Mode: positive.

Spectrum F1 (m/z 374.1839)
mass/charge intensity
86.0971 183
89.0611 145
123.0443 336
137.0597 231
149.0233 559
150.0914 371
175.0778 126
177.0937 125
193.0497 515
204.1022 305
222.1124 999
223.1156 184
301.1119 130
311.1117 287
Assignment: Fragments with one fitting formula: 150.0914 C9H12NO+, 123.0443 C7H7O2+, 86.0971 C5H12N+. RT = 2.1 min

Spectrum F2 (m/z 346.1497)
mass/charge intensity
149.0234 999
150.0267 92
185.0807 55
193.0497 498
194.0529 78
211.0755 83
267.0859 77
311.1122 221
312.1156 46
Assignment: Formula candidates: C15H24NO8+ (score 0.48, explains 66%). Losses from the precursor: H2O + NH3 to 311.1122. RT = 2.1 min

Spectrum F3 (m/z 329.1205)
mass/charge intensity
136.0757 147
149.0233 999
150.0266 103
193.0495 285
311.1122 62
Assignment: Formula candidates: C13H22NaO8+ (score 0.75, explains 65%). The first would be C13H22O8 as [M+Na]+. Under C13H22NaO8+: peaks explained: 193.0495 C10H9O4+, 149.0233 C8H5O3+. RT = 2.1 min

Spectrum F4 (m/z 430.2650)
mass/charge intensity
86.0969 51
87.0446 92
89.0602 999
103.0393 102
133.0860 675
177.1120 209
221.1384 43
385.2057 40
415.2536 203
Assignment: Likely formula C18H36O10 ([M+NH4]+, ion C18H40NO10+). RT = 2.1 min.
Peak formulas, by exact mass: m/z 385.2057 C16H33O10+ loss of C2H7N | m/z 221.1384 C10H21O5+ | m/z 177.1120 C8H17O4+ | m/z 133.0860 C6H13O3+ | m/z 103.0393 C4H7O3+ | m/z 89.0602 C4H9O2+ | m/z 87.0446 C4H7O2+

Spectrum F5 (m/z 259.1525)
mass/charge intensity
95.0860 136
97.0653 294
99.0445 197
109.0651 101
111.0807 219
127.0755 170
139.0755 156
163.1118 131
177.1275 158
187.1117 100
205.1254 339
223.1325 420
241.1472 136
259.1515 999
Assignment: Losses from the precursor: 2 H2O to 223.1325. Fragments with one fitting formula: 127.0755 C7H11O2+, 111.0807 C7H11O+, 109.0651 C7H9O+, 99.0445 C5H7O2+, 95.0860 C7H11+. RT = 2.2 min

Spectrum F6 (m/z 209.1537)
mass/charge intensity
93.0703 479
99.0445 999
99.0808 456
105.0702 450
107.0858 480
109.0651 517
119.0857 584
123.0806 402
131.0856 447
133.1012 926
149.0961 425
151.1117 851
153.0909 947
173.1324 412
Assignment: Losses from the precursor: 2 H2O to 173.1324, C4H8 to 153.0909. Fragments with one fitting formula: 151.1117 C10H15O+, 149.0961 C10H13O+, 133.1012 C10H13+, 123.0806 C8H11O+, 119.0857 C9H11+, 109.0651 C7H9O+, 107.0858 C8H11+, 105.0702 C8H9+, 99.0808 C6H11O+, 99.0445 C5H7O2+, 93.0703 C7H9+. RT = 2.2 min

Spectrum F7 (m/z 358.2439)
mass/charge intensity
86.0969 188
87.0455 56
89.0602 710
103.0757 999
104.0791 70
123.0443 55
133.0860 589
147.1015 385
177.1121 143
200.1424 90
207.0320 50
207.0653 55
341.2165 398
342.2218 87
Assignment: Likely COCCOCCOCCOCCOCCOCCOCCO (C15H32O8, [M+NH4]+). RT = 2.2 min.
Peak formulas, by exact mass: m/z 341.2165 C15H33O8+ loss of NH3 | m/z 177.1121 C8H17O4+ loss of C7H19NO4 | m/z 147.1015 C7H15O3+ (piece *CCOCCOCCOC) | m/z 133.0860 C6H13O3+ | m/z 123.0443 C7H7O2+ | m/z 103.0757 C5H11O2+ (piece *CCOCCOC) | m/z 89.0602 C4H9O2+
Possible structures for C15H32O8 [M+NH4]+ (probability): COCCOCCOCCOCCOCCOCCOCCO, p=74% | not listed, p=26%

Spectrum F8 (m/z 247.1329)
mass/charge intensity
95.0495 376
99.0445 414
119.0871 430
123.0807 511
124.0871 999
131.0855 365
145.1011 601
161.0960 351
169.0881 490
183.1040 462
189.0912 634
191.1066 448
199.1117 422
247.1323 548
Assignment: Fragments with one fitting formula: 145.1011 C11H13+, 131.0855 C10H11+, 124.0871 C6H10N3+, 123.0807 C8H11O+, 99.0445 C5H7O2+, 95.0495 C6H7O+. RT = 2.3 min

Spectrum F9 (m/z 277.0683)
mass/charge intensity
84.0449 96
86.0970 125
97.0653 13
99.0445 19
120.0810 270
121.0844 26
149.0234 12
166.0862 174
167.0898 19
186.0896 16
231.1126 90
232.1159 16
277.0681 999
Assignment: Fragments with one fitting formula: 99.0445 C5H7O2+, 86.0970 C5H12N+, 84.0449 C4H6NO+. RT = 2.3 min

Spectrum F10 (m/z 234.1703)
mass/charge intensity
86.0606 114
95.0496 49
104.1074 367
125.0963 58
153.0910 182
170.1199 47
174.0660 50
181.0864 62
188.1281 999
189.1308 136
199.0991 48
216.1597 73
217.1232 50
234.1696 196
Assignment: Tentatively N-(3-ethoxypropyl)-2,4-dihydroxy-3,3-dimethylbutanamide, CCOCCCNC(=O)C(O)C(C)(C)CO (C11H23NO4, [M+H]+). Likely class: Organooxygen compounds. RT = 2.3 min.
Peak formulas, by exact mass: m/z 234.1696 C11H24NO4+ precursor | m/z 216.1597 C11H22NO3+ loss of H2O | m/z 188.1281 C9H18NO3+ loss of C2H6O | m/z 153.0910 C9H13O2+ loss of C2H11NO2 | m/z 125.0963 C8H13O+ loss of C3H11NO3 | m/z 104.1074 C5H14NO+ loss of C6H10O3 | m/z 95.0496 C6H7O+ loss of C5H17NO3 | m/z 86.0606 C4H8NO+ loss of C7H16O3
Possible structures for C11H23NO4 [M+H]+ (probability): N-(3-ethoxypropyl)-2,4-dihydroxy-3,3-dimethylbutanamide, CCOCCCNC(=O)C(O)C(C)(C)CO, p=60% | 2,4-dihydroxy-N-(4-hydroxypentyl)-3,3-dimethylbutanamide, CC(O)CCCNC(=O)C(O)C(C)(C)CO, p=5% | not listed, p=35%

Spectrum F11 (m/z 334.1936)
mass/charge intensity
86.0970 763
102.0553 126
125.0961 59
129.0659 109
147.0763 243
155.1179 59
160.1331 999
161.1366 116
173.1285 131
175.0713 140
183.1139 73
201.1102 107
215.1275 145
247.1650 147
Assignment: Formula candidates: C19H29NO2P+ (score 0.79, explains 43%). The first would be C19H28NO2P as [M+H]+. Fragments with one fitting formula: 160.1331 C8H18NO2+, 125.0961 C8H13O+, 102.0553 C4H8NO2+, 86.0970 C5H12N+. RT = 2.3 min

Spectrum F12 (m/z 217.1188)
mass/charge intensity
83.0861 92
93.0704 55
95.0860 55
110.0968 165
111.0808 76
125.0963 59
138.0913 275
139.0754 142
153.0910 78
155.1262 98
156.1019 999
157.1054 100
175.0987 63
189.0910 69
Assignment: Likely formula C9H16N2O4 ([M+H]+, ion C9H17N2O4+). RT = 2.3 min.
Peak formulas, by exact mass: m/z 156.1019 C8H14NO2+ loss of CH3NO2 | m/z 139.0754 C8H11O2+ loss of CH6N2O2 | m/z 138.0913 C8H12NO+ loss of CH5NO3 | m/z 125.0963 C8H13O+ loss of CH4N2O3 | m/z 111.0808 C7H11O+ loss of C2H6N2O3 | m/z 110.0968 C7H12N+ loss of C2H5NO4 | m/z 95.0860 C7H11+ loss of C2H6N2O4 | m/z 93.0704 C7H9+ loss of C2H8N2O4 | m/z 83.0861 C6H11+ loss of C3H6N2O4
Possible structures for C9H16N2O4 [M+H]+ (probability): NC(=O)NC(=O)CCCCCCC(=O)O (in silico), p=19% | not listed, p=81%

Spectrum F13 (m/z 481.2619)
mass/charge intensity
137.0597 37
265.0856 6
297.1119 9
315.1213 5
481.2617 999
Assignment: Tentatively decaethylene glycol, OCCOCCOCCOCCOCCOCCOCCOCCOCCOCCO (C20H42O11, [M+Na]+). Another ion of the same compound would help confirm this. RT = 2.3 min.
Peak formulas, by exact mass: m/z 481.2617 C20H42NaO11+ precursor | m/z 137.0597 C8H9O2+

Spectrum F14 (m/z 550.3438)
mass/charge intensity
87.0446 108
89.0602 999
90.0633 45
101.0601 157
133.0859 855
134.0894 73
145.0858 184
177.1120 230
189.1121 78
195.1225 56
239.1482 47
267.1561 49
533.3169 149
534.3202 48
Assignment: [M+NH4]+ of C23H48O13; a weak lead is OCCOCCOCCOCC(COCCOCCO)(COCCOCCO)COCCOCCO or something close to it. RT = 2.3 min.
Peak formulas, by exact mass: m/z 533.3169 C23H49O13+ loss of NH3 | m/z 239.1482 C10H23O6+ | m/z 195.1225 C8H19O5+ | m/z 189.1121 C9H17O4+ | m/z 177.1120 C8H17O4+ | m/z 145.0858 C7H13O3+ | m/z 133.0859 C6H13O3+ | m/z 101.0601 C5H9O2+ | m/z 89.0602 C4H9O2+ | m/z 87.0446 C4H7O2+

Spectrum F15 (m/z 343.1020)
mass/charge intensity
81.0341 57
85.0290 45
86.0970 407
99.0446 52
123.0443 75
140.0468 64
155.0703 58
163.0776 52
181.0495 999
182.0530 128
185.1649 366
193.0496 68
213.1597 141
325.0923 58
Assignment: Losses from the precursor: C6H10O5 to 181.0495. Fragments with one fitting formula: 155.0703 C8H11O3+, 123.0443 C7H7O2+, 99.0446 C5H7O2+, 86.0970 C5H12N+, 81.0341 C5H5O+. RT = 2.4 min

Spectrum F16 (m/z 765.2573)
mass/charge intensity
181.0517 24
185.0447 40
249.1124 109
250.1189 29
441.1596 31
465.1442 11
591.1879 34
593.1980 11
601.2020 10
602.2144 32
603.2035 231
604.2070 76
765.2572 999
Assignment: Likely Eleutheroside E, COc1cc(C2OCC3C(c4cc(OC)c(OC5OC(CO)C(O)C(O)C5O)c(OC)c4)OCC23)cc(OC)c1OC1OC(CO)C(O)C(O)C1O or a close isomer (C34H46O18, [M+Na]+). Likely class: Lignan glycosides. RT = 2.4 min.
Peak formulas, by exact mass: m/z 765.2572 C34H46NaO18+ precursor | m/z 603.2035 C28H36NaO13+ loss of C6H10O5 | m/z 465.1442 C15H29O16+ | m/z 249.1124 C14H17O4+ | m/z 185.0447 C8H9O5+
Possible structures for C34H46O18 [M+Na]+ (probability): Eleutheroside E, COc1cc(C2OCC3C(c4cc(OC)c(OC5OC(CO)C(O)C(O)C5O)c(OC)c4)OCC23)cc(OC)c1OC1OC(CO)C(O)C(O)C1O, p=76% | not listed, p=24%

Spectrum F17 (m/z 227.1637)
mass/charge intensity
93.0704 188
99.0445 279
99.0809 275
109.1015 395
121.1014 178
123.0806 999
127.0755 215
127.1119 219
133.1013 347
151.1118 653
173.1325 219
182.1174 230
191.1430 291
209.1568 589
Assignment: Likely formula C13H22O3 ([M+H]+, ion C13H23O3+). RT = 2.5 min.
Peak formulas, by exact mass: m/z 191.1430 C13H19O+ loss of 2 H2O | m/z 173.1325 C13H17+ loss of 3 H2O | m/z 151.1118 C10H15O+ loss of C3H8O2 | m/z 133.1013 C10H13+ loss of C3H10O3 | m/z 127.1119 C8H15O+ loss of C5H8O2 | m/z 127.0755 C7H11O2+ loss of C6H12O | m/z 123.0806 C8H11O+ loss of C5H12O2 | m/z 121.1014 C9H13+ loss of C4H10O3 | m/z 109.1015 C8H13+ loss of C5H10O3 | m/z 99.0809 C6H11O+ loss of C7H12O2 | m/z 99.0445 C5H7O2+ loss of C8H16O | m/z 93.0704 C7H9+ loss of C6H14O3
Possible structures for C13H22O3 [M+H]+ (probability): 6,6-dimethyl-2,5,10-undecanetrione, CC(=O)CCCC(C)(C)C(=O)CCC(C)=O, p=17% | not listed, p=83%

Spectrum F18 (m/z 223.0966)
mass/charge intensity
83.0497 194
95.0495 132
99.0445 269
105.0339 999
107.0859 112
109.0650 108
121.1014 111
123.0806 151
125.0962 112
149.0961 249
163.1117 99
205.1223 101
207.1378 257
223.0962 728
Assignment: Ion formula probably C12H15O4+. The call may need more than this one scan. RT = 2.5 min.
Peak formulas, by exact mass: m/z 223.0962 C12H15O4+ precursor | m/z 149.0961 C10H13O+ loss of C2H2O3 | m/z 125.0962 C8H13O+ loss of C4H2O3 | m/z 123.0806 C8H11O+ loss of C4H4O3 | m/z 121.1014 C9H13+ loss of C3H2O4 | m/z 109.0650 C7H9O+ loss of C5H6O3 | m/z 107.0859 C8H11+ loss of C4H4O4 | m/z 105.0339 C7H5O+ loss of C5H10O3 | m/z 99.0445 C5H7O2+ loss of C7H8O2 | m/z 95.0495 C6H7O+ loss of C6H8O3 | m/z 83.0497 C5H7O+ loss of C7H8O3

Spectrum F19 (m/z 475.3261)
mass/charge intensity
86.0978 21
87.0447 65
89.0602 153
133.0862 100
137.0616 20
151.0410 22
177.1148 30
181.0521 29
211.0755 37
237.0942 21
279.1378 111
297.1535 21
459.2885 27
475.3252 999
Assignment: Tentatively O=C1CCCCC(=O)NCCCCCCNC(=O)CCCCC(=O)NCCCCCCN1 (C24H44N4O4, [M+Na]+). Likely class: Lactams. Another ion of the same compound would help confirm this. RT = 2.5 min.
Peak formulas, by exact mass: m/z 475.3252 C24H44N4NaO4+ precursor | m/z 297.1535 C11H22N4NaO4+ loss of C13H22 | m/z 211.0755 C14H11O2+ | m/z 181.0521 C12H7NO+• | m/z 87.0447 C4H7O2+

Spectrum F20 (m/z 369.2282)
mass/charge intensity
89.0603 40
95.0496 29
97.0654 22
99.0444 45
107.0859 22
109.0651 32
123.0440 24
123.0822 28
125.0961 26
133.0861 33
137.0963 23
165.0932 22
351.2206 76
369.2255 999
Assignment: Fragments with one fitting formula: 137.0963 C9H13O+, 133.0861 C6H13O3+, 125.0961 C8H13O+, 123.0440 C7H7O2+, 109.0651 C7H9O+, 107.0859 C8H11+, 99.0444 C5H7O2+, 97.0654 C6H9O+, 95.0496 C6H7O+, 89.0603 C4H9O2+. RT = 2.5 min

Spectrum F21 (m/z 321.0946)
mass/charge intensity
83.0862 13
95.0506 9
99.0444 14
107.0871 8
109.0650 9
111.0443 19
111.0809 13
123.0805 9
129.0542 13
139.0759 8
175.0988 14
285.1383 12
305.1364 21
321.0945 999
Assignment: Fragments with one fitting formula: 139.0759 C8H11O2+, 123.0805 C8H11O+, 111.0809 C7H11O+, 111.0443 C6H7O2+, 109.0650 C7H9O+, 99.0444 C5H7O2+, 83.0862 C6H11+. RT = 2.5 min

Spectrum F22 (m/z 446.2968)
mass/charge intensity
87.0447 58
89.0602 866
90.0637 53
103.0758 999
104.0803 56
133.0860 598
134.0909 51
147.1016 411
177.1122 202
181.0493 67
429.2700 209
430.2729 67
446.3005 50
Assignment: Likely nonaethylene glycol monomethyl ether, COCCOCCOCCOCCOCCOCCOCCOCCOCCO (C19H40O10, [M+NH4]+). Likely class: Organooxygen compounds. RT = 2.5 min.
Peak formulas, by exact mass: m/z 446.3005 C19H44NO10+ precursor | m/z 429.2700 C19H41O10+ loss of NH3 | m/z 181.0493 C9H9O4+ | m/z 177.1122 C8H17O4+ | m/z 147.1016 C7H15O3+ (piece *CCOCCOCCOC) | m/z 133.0860 C6H13O3+ | m/z 103.0758 C5H11O2+ (piece *CCOCCOC) | m/z 89.0602 C4H9O2+ | m/z 87.0447 C4H7O2+
Possible structures for C19H40O10 [M+NH4]+ (probability): nonaethylene glycol monomethyl ether, COCCOCCOCCOCCOCCOCCOCCOCCOCCO, p=72% | not listed, p=28%

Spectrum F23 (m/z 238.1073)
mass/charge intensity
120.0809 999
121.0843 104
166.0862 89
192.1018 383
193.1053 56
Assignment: Tentatively N-lactoyl-phenylalanine, CC(O)C(=O)NC(Cc1ccccc1)C(=O)O (C12H15NO4, [M+H]+). Likely class: Carboxylic acids and derivatives. RT = 2.6 min.
Peak formulas, by exact mass: m/z 192.1018 C11H14NO2+ loss of CH2O2 | m/z 166.0862 C9H12NO2+ loss of C3H4O2 | m/z 120.0809 C8H10N+ loss of C4H6O4
Possible structures for C12H15NO4 [M+H]+ (probability): N-lactoyl-phenylalanine, CC(O)C(=O)NC(Cc1ccccc1)C(=O)O, p=59% | 3-hydroxypropionyl phenylalanine, O=C(CCO)NC(Cc1ccccc1)C(=O)O, p=7% | not listed, p=34%

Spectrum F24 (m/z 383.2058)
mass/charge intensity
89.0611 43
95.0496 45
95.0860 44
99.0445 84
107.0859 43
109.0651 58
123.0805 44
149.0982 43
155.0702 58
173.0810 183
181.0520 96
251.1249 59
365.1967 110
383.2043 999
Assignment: Fragments with one fitting formula: 173.0810 C8H13O4+, 155.0702 C8H11O3+, 123.0805 C8H11O+, 109.0651 C7H9O+, 107.0859 C8H11+, 99.0445 C5H7O2+, 95.0860 C7H11+, 95.0496 C6H7O+. RT = 2.6 min

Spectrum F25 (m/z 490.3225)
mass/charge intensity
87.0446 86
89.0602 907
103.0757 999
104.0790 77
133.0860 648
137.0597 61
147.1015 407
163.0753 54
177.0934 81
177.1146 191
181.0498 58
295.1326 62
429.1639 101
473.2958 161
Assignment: Likely COCCOCCOCCOCCOCCOCCOCCOCCOCCOCCO (C21H44O11, [M+NH4]+). Likely class: Organooxygen compounds. RT = 2.6 min.
Peak formulas, by exact mass: m/z 473.2958 C21H45O11+ loss of NH3 | m/z 181.0498 C9H9O4+ | m/z 177.1146 C11H15NO+• | m/z 163.0753 C10H11O2+ | m/z 147.1015 C7H15O3+ (piece *CCOCCOCCOC) | m/z 137.0597 C8H9O2+ | m/z 133.0860 C6H13O3+ | m/z 103.0757 C5H11O2+ (piece *CCOCCOC) | m/z 89.0602 C4H9O2+ | m/z 87.0446 C4H7O2+
Possible structures for C21H44O11 [M+NH4]+ (probability): COCCOCCOCCOCCOCCOCCOCCOCCOCCOCCO, p=74% | not listed, p=26%

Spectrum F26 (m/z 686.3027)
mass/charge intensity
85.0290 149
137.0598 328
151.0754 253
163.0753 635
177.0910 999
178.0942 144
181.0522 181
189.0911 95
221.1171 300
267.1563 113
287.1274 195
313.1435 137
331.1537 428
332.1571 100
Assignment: [M+NH4]+ of C32H44O15; a weak lead is COc1cc(C2Oc3c(OC)cc(CCCOC4OC(CO)C(O)C(O)C4O)cc3C2COC2OC(C)C(O)C(O)C2O)ccc1O or something close to it. RT = 2.7 min.
Peak formulas, by exact mass: m/z 331.1537 C19H23O5+ | m/z 313.1435 C19H21O4+ | m/z 287.1274 C17H19O4+ | m/z 221.1171 C13H17O3+ | m/z 189.0911 C12H13O2+ | m/z 181.0522 C12H7NO+• | m/z 177.0910 C11H13O2+ | m/z 163.0753 C10H11O2+ | m/z 151.0754 C9H11O2+ | m/z 137.0598 C8H9O2+ | m/z 85.0290 C4H5O2+
Possible structures for C32H44O15 [M+NH4]+ (probability): COc1cc(C2Oc3c(OC)cc(CCCO)cc3C2COC2OC(COC3OC(C)C(O)C(O)C3O)C(O)C(O)C2O)ccc1O, p=18% | COc1cc(C2Oc3c(OC)cc(CCCOC4OC(CO)C(O)C(O)C4O)cc3C2COC2OC(C)C(O)C(O)C2O)ccc1O, p=14% | COc1cc(C2Oc3c(OC)cc(CCCO)cc3C2COC2OC(CO)C(O)C(O)C2O)ccc1OC1OC(C)C(O)C(O)C1O (in silico), p=6% | not listed, p=62%

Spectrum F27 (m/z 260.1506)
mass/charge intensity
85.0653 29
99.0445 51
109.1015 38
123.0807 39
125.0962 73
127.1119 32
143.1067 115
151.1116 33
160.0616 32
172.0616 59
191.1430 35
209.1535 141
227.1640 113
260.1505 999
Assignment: Fragments with one fitting formula: 172.0616 C8H6N5+, 160.0616 C7H6N5+, 151.1116 C10H15O+, 143.1067 C8H15O2+, 127.1119 C8H15O+, 125.0962 C8H13O+, 123.0807 C8H11O+, 109.1015 C8H13+, 99.0445 C5H7O2+, 85.0653 C5H9O+. RT = 2.7 min

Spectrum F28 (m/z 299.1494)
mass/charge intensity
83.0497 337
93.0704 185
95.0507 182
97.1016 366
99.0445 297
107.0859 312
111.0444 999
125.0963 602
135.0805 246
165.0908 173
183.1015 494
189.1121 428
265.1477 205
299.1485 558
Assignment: Likely formula C15H22O6 ([M+H]+, ion C15H23O6+). A better scan would help confirm this. RT = 2.7 min.
Peak formulas, by exact mass: m/z 299.1485 C15H23O6+ precursor | m/z 189.1121 C9H17O4+ loss of C6H6O2 | m/z 183.1015 C10H15O3+ loss of C5H8O3 | m/z 165.0908 C10H13O2+ loss of C5H10O4 | m/z 135.0805 C9H11O+ loss of C6H12O5 | m/z 125.0963 C8H13O+ loss of C7H10O5 | m/z 111.0444 C6H7O2+ loss of C9H16O4 | m/z 107.0859 C8H11+ loss of C7H12O6 | m/z 99.0445 C5H7O2+ | m/z 97.1016 C7H13+ | m/z 93.0704 C7H9+ | m/z 83.0497 C5H7O+
Possible structures for C15H22O6 [M+H]+ (probability): Cc1ccc(C2OCC(O)C(C(O)C(O)CO)O2)cc1C, p=14% | Cc1ccc(C2OC(CO)C(O)C(C(O)CO)O2)cc1C, p=7% | Cc1ccc(C2OCC(O)C(C(O)C(O)CO)O2)c(C)c1, p=5% | not listed, p=74%

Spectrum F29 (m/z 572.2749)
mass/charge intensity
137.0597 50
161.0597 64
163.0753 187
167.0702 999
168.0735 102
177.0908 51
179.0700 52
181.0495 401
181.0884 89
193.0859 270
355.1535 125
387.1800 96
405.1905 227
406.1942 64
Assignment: Formula candidates: C33H38N3O6+ (score 0.16, explains 97%). RT = 2.8 min

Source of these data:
Organism: Homo sapiens
Acquired on: Q Exactive
Preparation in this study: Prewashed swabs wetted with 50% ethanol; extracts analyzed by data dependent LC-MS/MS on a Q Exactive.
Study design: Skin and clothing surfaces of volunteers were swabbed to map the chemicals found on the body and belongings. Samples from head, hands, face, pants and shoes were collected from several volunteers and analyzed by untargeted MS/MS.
Extract: 50% ethanol swab
Material: skin and surface swab
Project: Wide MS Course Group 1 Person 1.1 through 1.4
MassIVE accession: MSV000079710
